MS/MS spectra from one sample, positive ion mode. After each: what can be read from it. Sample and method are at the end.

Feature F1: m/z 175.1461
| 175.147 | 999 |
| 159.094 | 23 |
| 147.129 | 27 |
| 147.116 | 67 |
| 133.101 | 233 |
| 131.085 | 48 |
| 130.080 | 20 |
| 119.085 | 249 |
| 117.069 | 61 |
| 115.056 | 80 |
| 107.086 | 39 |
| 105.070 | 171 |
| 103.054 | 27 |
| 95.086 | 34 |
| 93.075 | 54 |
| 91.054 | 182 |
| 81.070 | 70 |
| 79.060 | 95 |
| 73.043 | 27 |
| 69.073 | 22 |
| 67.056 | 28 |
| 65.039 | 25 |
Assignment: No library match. No confident formula. Small ions: 147.116 C11H15+, 119.085 C9H11+, 103.054 C8H7+, 95.086 C7H11+, 81.070 C6H9+. Elutes at 637 s.

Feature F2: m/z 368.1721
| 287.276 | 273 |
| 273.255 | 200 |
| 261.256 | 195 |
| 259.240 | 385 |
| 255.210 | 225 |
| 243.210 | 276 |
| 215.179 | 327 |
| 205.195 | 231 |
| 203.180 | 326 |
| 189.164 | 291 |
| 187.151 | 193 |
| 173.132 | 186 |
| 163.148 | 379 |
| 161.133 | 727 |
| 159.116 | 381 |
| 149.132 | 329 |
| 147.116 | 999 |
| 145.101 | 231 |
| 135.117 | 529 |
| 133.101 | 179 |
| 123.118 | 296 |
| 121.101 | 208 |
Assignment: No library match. No confident formula. Small ions: 173.132 C13H17+, 163.148 C12H19+, 161.133 C12H17+, 159.116 C12H15+, 149.132 C11H17+, 147.116 C11H15+, 145.101 C11H13+, 135.117 C10H15+, 133.101 C10H13+, 123.118 C9H15+, 121.101 C9H13+. Elutes at 643 s.

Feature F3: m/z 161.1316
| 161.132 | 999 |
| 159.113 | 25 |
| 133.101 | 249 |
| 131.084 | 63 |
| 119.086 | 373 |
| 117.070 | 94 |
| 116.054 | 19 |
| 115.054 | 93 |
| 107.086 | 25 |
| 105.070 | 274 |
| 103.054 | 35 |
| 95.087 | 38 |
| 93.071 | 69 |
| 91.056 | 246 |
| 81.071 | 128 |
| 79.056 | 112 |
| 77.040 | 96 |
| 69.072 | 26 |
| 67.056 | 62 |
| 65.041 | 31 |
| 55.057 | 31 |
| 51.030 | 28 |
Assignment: Composition C12H17+; not identified further. A better scan would help confirm this. Confidence 0.96. Elutes at 657 s.
Fragment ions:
- 161.132 precursor
- 133.101 C10H13+ (C2H4 lost)
- 131.084 C10H11+ (C2H6 lost)
- 119.086 C9H11+ (C3H6 lost)
- 117.070 C9H9+ (C3H8 lost)
- 107.086 C8H11+ (C4H6 lost)
- 105.070 C8H9+ (C4H8 lost)
- 103.054 C8H7+ (C4H10 lost)

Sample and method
Organism or sample type: Ovis aries
Treatment: gestational BPA
Dose: medium
Material: plasma
Title: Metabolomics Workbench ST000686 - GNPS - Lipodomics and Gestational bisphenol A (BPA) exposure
Tags: Metabolomics Workbench, ST000686, MS analysis
MassIVE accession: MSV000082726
